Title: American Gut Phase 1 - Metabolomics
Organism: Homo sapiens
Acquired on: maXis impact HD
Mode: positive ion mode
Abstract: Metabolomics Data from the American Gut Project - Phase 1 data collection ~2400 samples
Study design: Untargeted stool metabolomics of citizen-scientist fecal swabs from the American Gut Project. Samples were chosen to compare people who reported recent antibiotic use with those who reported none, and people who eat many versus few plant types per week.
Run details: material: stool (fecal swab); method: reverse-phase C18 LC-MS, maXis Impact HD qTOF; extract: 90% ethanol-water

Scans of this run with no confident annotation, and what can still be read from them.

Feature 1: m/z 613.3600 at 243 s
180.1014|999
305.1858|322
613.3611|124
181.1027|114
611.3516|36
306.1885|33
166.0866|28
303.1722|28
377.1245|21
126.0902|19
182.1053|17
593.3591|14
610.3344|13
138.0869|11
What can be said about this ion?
Ion C33H49N4O7+, likely [M+H]+ of C33H48N4O7; structure open. (p = 0.70).
Fragment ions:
- 613.3611 precursor
- 305.1858 C17H25N2O3+
- 180.1014 C10H14NO2+

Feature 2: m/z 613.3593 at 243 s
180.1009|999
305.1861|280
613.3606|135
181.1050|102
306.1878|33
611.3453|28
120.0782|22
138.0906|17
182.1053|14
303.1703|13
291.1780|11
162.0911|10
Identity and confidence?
Tentative composition C33H49N4O7+. (p = 0.70).
Fragment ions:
- 613.3606 precursor
- 180.1009 C10H14NO2+

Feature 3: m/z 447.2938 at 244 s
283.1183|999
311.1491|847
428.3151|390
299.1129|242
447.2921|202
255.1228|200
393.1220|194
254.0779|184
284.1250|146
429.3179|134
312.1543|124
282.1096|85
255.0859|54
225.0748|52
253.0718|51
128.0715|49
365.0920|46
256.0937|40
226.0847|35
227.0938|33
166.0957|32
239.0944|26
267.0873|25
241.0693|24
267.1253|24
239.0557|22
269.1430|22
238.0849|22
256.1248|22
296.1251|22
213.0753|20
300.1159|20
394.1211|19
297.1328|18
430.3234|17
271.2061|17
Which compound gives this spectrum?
Tentative composition C21H44NaO8+. Another ion of the same compound would help confirm this. Much of the strong signal is not assigned to this ion.

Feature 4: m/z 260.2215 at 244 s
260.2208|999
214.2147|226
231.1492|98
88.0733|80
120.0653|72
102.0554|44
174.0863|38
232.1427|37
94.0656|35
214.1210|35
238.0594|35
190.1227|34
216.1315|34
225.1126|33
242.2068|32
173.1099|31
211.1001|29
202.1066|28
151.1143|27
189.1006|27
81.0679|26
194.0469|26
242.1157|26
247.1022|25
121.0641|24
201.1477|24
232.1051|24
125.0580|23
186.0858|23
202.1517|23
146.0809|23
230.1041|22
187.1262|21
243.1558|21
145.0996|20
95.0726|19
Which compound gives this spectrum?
Ion C14H30NO3+, likely [M+H]+ of C14H29NO3; structure open.

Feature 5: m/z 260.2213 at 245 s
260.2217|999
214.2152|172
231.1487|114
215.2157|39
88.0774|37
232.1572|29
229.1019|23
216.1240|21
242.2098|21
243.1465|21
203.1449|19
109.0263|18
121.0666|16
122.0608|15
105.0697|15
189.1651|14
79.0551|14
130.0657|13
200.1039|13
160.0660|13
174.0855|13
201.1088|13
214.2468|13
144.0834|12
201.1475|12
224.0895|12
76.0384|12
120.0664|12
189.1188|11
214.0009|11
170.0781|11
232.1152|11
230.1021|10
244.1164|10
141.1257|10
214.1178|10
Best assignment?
Ion C14H30NO3+, likely [M+H]+ of C14H29NO3; structure open.

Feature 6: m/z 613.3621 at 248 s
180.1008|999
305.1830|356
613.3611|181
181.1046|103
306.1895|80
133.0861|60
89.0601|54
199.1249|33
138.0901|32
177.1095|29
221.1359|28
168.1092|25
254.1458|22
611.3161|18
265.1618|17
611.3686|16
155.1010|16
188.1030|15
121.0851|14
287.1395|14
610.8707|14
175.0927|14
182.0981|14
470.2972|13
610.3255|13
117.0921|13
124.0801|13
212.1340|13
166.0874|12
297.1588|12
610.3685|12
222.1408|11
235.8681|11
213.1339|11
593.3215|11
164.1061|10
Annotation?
Tentative composition C33H49N4O7+. (p = 0.70).
Fragment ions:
- 613.3611 precursor
- 306.1895 C14H28NO6+
- 305.1830 C17H25N2O3+
- 180.1008 C10H14NO2+

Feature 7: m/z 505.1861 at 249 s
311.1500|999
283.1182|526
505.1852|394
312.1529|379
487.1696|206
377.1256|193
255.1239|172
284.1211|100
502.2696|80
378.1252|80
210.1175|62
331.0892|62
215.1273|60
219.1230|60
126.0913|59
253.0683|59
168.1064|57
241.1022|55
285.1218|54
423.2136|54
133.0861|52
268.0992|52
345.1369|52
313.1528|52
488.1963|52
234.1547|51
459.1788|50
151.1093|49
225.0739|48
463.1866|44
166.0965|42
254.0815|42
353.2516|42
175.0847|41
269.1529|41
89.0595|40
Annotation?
Tentative composition C22H29N6O6S+. (p = 0.63).
Fragment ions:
- 505.1852 precursor
- 487.1696 C22H27N6O5S+ (H2O lost)
- 459.1788 C21H27N6O4S+ (CH2O2 lost)
- 423.2136 C22H27N6O3+ (H2O3S lost)
- 378.1252 C21H20N3O2S+
- 268.0992 C13H18NO3S+
- 234.1547 C8H20N5O3+
- 175.0847 C10H11N2O+
- 166.0965 C8H12N3O+
- 126.0913 C7H12NO+

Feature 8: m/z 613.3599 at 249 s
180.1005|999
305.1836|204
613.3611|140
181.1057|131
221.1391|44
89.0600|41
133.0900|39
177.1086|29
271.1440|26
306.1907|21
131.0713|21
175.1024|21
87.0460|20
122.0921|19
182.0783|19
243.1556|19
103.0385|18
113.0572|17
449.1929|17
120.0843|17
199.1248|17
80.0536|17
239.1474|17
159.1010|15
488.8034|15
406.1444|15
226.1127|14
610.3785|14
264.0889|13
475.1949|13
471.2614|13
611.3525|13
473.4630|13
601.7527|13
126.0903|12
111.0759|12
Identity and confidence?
Tentative composition C33H49N4O7+. (p = 0.70).
Fragment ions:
- 613.3611 precursor
- 305.1836 C17H25N2O3+
- 180.1005 C10H14NO2+

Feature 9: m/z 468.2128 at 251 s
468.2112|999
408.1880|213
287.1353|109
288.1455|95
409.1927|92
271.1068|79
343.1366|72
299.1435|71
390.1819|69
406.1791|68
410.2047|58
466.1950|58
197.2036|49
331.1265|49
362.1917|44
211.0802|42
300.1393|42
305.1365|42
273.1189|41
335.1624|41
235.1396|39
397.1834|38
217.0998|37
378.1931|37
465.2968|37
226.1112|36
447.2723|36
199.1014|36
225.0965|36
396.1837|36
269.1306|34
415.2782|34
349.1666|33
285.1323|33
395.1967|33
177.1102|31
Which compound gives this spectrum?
Tentative composition C25H30N3O6+. This scan alone may not settle the call. (p = 0.68).
Fragment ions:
- 468.2112 precursor
- 410.2047 C23H28N3O4+ (C2H2O2 lost)
- 408.1880 C23H26N3O4+ (C2H4O2 lost)
- 395.1967 C23H27N2O4+ (C2H3NO2 lost)
- 390.1819 C23H24N3O3+ (C2H6O3 lost)
- 335.1624 C22H23O3+
- 331.1265 C17H19N2O5+
- 305.1365 C17H21O5+
- 300.1393 C21H18NO+
- 299.1435 C22H19O+
- 285.1323 C14H21O6+
- 271.1068 C15H15N2O3+
- 269.1306 C21H17+
- 217.0998 C17H13+

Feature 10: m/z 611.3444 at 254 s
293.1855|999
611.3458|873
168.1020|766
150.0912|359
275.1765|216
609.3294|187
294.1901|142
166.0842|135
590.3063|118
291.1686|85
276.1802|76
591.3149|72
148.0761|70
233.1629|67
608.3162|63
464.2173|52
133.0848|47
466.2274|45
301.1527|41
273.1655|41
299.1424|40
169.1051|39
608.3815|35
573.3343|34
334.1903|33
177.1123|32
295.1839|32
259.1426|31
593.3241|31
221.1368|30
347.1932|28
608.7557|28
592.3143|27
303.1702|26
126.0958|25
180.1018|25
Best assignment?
Ion C33H47N4O7+, likely [M+H]+ of C33H46N4O7; structure open. Likely class: Tetrapyrroles and derivatives. (p = 0.79).
Fragment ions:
- 611.3458 precursor
- 466.2274 C26H32N3O5+
- 301.1527 C17H21N2O3+
- 299.1424 C22H19O+
- 293.1855 C16H25N2O3+
- 291.1686 C16H23N2O3+
- 275.1765 C21H23+
- 233.1629 C14H21N2O+
- 168.1020 C9H14NO2+
- 150.0912 C9H12NO+
- 148.0761 C9H10NO+

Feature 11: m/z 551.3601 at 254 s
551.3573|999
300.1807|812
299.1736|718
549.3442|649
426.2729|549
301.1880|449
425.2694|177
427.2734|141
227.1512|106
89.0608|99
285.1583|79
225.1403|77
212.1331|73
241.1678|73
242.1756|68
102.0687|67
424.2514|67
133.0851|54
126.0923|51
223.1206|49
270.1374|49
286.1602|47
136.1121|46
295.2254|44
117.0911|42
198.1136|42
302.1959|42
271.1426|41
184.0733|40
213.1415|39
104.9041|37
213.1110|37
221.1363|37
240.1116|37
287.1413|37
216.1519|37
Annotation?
Fragments with one fitting formula: 136.1121 C9H14N+, 117.0911 C6H13O2+. Formula: undetermined. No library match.

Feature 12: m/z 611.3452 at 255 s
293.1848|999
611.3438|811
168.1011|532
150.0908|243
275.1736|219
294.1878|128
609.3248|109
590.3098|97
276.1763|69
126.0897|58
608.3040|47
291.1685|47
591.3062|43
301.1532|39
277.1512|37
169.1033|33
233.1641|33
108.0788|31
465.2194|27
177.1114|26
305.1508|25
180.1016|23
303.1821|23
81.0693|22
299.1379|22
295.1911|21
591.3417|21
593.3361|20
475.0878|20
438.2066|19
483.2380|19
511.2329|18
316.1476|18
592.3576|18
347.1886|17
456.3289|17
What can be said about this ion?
Ion C33H47N4O7+, likely [M+H]+ of C33H46N4O7; structure open. (p = 0.80).
Fragment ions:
- 611.3438 precursor
- 293.1848 C16H25N2O3+
- 291.1685 C16H23N2O3+
- 275.1736 C16H23N2O2+
- 168.1011 C9H14NO2+
- 150.0908 C9H12NO+
- 126.0897 C7H12NO+

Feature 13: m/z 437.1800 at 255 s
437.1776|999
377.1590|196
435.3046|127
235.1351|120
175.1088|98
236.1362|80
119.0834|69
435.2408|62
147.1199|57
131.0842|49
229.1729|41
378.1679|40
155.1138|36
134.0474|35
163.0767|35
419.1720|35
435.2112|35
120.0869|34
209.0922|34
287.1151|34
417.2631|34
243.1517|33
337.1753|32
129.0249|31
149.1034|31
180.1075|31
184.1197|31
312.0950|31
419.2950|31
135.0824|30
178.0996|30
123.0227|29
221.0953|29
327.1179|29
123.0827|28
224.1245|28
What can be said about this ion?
Composition C20H30NaO9+; not identified further. This scan alone may not settle the call.

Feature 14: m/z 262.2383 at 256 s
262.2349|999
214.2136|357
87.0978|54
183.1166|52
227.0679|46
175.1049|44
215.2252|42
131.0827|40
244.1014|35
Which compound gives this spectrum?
Tentative composition C14H32NO3+. This scan alone may not settle the call. (p = 0.78).
Fragment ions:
- 262.2349 precursor
- 214.2136 C13H28NO+ (CH4O2 lost)

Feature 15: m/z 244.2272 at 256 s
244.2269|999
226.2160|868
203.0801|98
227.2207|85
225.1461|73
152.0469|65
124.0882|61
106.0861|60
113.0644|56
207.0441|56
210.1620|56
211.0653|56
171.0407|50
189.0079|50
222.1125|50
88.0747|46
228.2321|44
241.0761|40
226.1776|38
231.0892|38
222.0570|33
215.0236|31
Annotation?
Ion C14H30NO2+, likely [M+H]+ of C14H29NO2; structure open. (p = 0.86).
Fragment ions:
- 244.2269 precursor
- 226.2160 C14H28NO+ (H2O lost)
- 106.0861 C4H12NO2+
- 88.0747 C4H10NO+
Chance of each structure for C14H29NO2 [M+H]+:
- 0.13 3-dehydrotetradecasphinganine, CCCCCCCCCCCC(=O)C(N)CO
- 0.04 CCCCCCC(O)CCCN1CCOCC1 (in silico)
- 0.83 something else
